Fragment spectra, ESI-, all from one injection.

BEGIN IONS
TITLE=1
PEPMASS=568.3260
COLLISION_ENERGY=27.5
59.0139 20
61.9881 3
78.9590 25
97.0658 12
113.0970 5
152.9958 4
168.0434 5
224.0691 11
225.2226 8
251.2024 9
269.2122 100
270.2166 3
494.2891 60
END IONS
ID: A weak lead: LPC 16:1;O, C24H48NO8P, [M+CH3COO]-.
Peak assignments: 494.2891: C23H45NO8P- (loss of C3H6O2) | 269.2122: C16H29O3- | 225.2226: C15H29O- | 224.0691: C7H15NO5P- | 168.0434: C4H11NO4P- | 152.9958: C3H6O5P- | 113.0970: C7H13O- | 97.0658: C6H9O- | 78.9590: O3P- | 59.0139: C2H3O2-

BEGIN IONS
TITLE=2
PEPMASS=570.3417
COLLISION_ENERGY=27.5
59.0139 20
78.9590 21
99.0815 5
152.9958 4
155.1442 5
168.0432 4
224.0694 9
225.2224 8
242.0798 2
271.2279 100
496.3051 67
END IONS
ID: A weak lead: LPC 16:0;O, C24H50NO8P, [M+CH3COO]-.
Peak assignments: 496.3051: C23H47NO8P- (loss of C3H6O2) | 271.2279: C16H31O3- | 225.2224: C15H29O- | 224.0694: C7H15NO5P- | 168.0432: C4H11NO4P- | 155.1442: C10H19O- | 99.0815: C6H11O- | 78.9590: O3P- | 59.0139: C2H3O2-

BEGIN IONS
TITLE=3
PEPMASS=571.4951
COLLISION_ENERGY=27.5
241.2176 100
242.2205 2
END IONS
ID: Ion formula probably C34H67O6-. Likely class: Glycerolipids.
Peak assignments: 241.2176: C15H29O2-

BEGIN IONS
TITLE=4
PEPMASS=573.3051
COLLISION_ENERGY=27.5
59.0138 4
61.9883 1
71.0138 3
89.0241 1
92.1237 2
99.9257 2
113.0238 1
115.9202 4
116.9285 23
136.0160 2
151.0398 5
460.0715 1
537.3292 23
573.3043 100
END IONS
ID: Losses from the precursor: HCl to 537.3292. Low-mass fragments fit 113.0238 C5H5O3-, 89.0241 C3H5O3-, 71.0138 C3H3O2-, 59.0138 C2H3O2-. No formula scored well. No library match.

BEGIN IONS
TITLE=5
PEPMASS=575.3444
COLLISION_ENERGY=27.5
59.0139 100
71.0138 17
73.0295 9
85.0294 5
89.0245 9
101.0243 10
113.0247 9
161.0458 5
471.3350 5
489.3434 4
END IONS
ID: Ranked ion formulas (unconfirmed): C29H51O11- (score 0.70, explains 92%); C30H47N4O7- (score 0.29, explains 97%). The first would be C27H48O9 as [M+CH3COO]-. If C29H51O11-: peaks explained: 489.3434 C26H49O8-, 161.0458 C6H9O5-, 113.0247 C5H5O3-, 101.0243 C4H5O3-, 89.0245 C3H5O3-, 85.0294 C4H5O2-, 73.0295 C3H5O2-, 71.0138 C3H3O2-, 59.0139 C2H3O2-. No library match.

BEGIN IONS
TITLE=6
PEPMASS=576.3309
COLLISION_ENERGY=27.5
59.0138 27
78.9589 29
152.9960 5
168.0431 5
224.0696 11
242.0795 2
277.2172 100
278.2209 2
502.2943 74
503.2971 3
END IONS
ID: Ion C28H51NO9P-, likely [M+CH3COO]- of C26H48NO7P; structure open. Likely class: Glycerophospholipids.
Peak assignments: 502.2943: C25H45NO7P- (loss of C3H6O2) | 277.2172: C18H29O2- | 224.0696: C7H15NO5P- | 168.0431: C4H11NO4P- | 152.9960: C3H6O5P- | 78.9589: O3P- | 59.0138: C2H3O2-

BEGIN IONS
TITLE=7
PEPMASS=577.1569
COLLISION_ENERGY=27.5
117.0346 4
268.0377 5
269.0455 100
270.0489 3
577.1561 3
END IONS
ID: [M-H]- of C27H30O14; a weak lead is Rhoifolin, CC1OC(OC2C(Oc3cc(O)c4c(=O)cc(-c5ccc(O)cc5)oc4c3)OC(CO)C(O)C2O)C(O)C(O)C1O or something close to it. Likely class: Flavonoids.
Peak assignments: 577.1561: precursor | 269.0455: C15H9O5-
Possible structures for C27H30O14 [M-H]- (probability): Rhoifolin, CC1OC(OC2C(Oc3cc(O)c4c(=O)cc(-c5ccc(O)cc5)oc4c3)OC(CO)C(O)C2O)C(O)C(O)C1O (0.59) | Isorhoifolin, CC1OC(OCC2OC(Oc3cc(O)c4c(=O)cc(-c5ccc(O)cc5)oc4c3)C(O)C(O)C2O)C(O)C(O)C1O (0.08) | Apigenin 5-O-neohesperidoside, CC1OC(OC2C(Oc3cc(O)cc4oc(-c5ccc(O)cc5)cc(=O)c34)OC(CO)C(O)C2O)C(O)C(O)C1O (0.06) | CC1OC(Oc2cc(O)c3c(=O)cc(-c4ccc(O)cc4)oc3c2)C(OC2OC(CO)C(O)C(O)C2O)C(O)C1O (0.03) | other (0.24)

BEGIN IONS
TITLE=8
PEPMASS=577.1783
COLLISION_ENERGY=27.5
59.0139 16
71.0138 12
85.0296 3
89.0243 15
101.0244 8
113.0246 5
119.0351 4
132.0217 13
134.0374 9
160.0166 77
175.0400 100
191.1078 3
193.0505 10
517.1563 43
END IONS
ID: Ion C24H33O16-, likely [M+CH3COO]- of C22H30O14; structure open. Likely class: Cinnamic acids and derivatives.
Peak assignments: 517.1563: C22H29O14- (loss of C2H4O2) | 193.0505: C10H9O4- | 175.0400: C10H7O3- | 119.0351: C4H7O4- | 113.0246: C5H5O3- | 101.0244: C4H5O3- | 89.0243: C3H5O3- | 71.0138: C3H3O2- | 59.0139: C2H3O2-
Possible structures for C22H30O14 [M+CH3COO]- (probability): Arillatose B, COc1cc(C=CC(=O)OCC2OC(OC3(CO)OC(CO)C(O)C3O)C(O)C(O)C2O)ccc1O (0.15) | other (0.85)

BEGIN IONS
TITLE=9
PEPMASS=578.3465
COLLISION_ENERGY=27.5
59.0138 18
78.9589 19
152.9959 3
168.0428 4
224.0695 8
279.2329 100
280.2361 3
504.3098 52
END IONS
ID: A weak lead: LPC 18:2, C26H50NO7P, [M+CH3COO]-.
Peak assignments: 504.3098: C25H47NO7P- (loss of C3H6O2) | 279.2329: C18H31O2- | 224.0695: C7H15NO5P- | 168.0428: C4H11NO4P- | 78.9589: O3P- | 59.0138: C2H3O2-

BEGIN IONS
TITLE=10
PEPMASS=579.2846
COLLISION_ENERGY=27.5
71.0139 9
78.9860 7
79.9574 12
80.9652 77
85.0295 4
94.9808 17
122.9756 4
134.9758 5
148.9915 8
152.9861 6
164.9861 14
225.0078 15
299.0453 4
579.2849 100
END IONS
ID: Probably SQMG 18:2, C27H48O11S, as [M-H]-.
Peak assignments: 579.2849: precursor | 225.0078: C6H9O7S- | 164.9861: C4H5O5S- | 152.9861: C3H5O5S- | 148.9915: C4H5O4S- | 134.9758: C3H3O4S- | 122.9756: C2H3O4S- | 94.9808: CH3O3S- | 85.0295: C4H5O2- | 80.9652: HO3S- | 78.9860: CH3O2S- | 71.0139: C3H3O2-

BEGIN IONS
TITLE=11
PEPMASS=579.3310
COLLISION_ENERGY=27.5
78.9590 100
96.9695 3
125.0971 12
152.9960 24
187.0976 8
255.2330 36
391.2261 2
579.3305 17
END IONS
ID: Probably PA 25:1;O2, C28H53O10P, as [M-H]-.
Peak assignments: 579.3305: precursor | 255.2330: C16H31O2- | 187.0976: C9H15O4- | 152.9960: C3H6O5P- | 125.0971: C8H13O- | 78.9590: O3P-

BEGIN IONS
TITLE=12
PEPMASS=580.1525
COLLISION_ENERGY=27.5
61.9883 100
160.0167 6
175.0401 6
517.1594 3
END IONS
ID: Ranked ion formulas (unconfirmed): C22H30NO17- (score 0.87, explains 91%). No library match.

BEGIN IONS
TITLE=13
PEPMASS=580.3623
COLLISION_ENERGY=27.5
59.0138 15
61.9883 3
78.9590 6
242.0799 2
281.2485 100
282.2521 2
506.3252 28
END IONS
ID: A weak lead: LPC 18:1, C26H52NO7P, [M+CH3COO]-.
Peak assignments: 506.3252: C25H49NO7P- (loss of C3H6O2) | 281.2485: C18H33O2- | 78.9590: O3P- | 59.0138: C2H3O2-

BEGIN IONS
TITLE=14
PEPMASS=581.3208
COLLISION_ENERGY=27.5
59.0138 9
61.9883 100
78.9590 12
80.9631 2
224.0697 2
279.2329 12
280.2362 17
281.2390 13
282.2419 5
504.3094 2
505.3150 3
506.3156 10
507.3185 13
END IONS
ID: Losses from the precursor: C2H2O3 to 507.3185. Low-mass fragments fit 59.0138 C2H3O2-. No formula scored well. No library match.

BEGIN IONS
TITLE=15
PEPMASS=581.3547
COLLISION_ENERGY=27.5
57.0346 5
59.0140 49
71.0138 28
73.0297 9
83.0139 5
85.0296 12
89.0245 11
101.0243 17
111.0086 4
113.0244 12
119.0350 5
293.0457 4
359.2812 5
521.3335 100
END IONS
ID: Ion formula probably C28H53O12-.
Peak assignments: 521.3335: C26H49O10- (loss of C2H4O2) | 119.0350: C4H7O4- | 113.0244: C5H5O3- | 101.0243: C4H5O3- | 89.0245: C3H5O3- | 85.0296: C4H5O2- | 83.0139: C4H3O2- | 73.0297: C3H5O2- | 71.0138: C3H3O2- | 59.0140: C2H3O2- | 57.0346: C3H5O-

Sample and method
Species named by the depositors: Triticum aestivum
Instrument: Q Exactive
Project: Reference metabolome of Triticum aestivum, several tissues, redundant spectra removed
